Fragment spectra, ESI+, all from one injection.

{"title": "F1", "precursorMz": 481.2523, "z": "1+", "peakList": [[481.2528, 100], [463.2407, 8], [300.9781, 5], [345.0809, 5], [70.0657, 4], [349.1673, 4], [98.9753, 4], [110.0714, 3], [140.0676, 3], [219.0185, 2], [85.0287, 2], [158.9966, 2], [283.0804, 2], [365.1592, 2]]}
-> By mass alone: 110.0714 C5H8N3+, 85.0287 C4H5O2+, 70.0657 C4H8N+. Possible markers: 110.0714 (histidine immonium), 70.0657 (proline immonium). Eluted at 4.9 min. CE 40.

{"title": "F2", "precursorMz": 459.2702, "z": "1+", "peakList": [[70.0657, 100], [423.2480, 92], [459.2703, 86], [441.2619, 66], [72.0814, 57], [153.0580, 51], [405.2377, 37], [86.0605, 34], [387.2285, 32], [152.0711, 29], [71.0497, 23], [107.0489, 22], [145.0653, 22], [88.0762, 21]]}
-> Precursor loses H2O to 441.2619. By mass alone: 152.0711 C8H10NO2+, 88.0762 C4H10NO+, 86.0605 C4H8NO+, 72.0814 C4H10N+, 71.0497 C4H7O+, 70.0657 C4H8N+. Possible markers: 70.0657 (proline immonium). Eluted at 5.0 min. CE 40.

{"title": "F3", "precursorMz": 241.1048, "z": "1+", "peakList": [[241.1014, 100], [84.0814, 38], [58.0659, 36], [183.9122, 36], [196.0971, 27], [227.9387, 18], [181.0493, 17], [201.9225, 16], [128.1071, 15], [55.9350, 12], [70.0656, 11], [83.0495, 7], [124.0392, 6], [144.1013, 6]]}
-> By mass alone: 84.0814 C5H10N+, 83.0495 C5H7O+, 70.0656 C4H8N+, 58.0659 C3H8N+. Possible markers: 84.0814 (lysine or pipecolate immonium), 70.0656 (proline immonium). The spectrum may be mixed. Eluted at 5.0 min. CE 40.

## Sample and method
Sample origin: Triticum aestivum
MS platform: Thermo Q Exactive HF-X Orbitrap
Extract: 80% methanol
Strain: Zhoumai 22
Material: grain
Method: positive polarity, C18
Run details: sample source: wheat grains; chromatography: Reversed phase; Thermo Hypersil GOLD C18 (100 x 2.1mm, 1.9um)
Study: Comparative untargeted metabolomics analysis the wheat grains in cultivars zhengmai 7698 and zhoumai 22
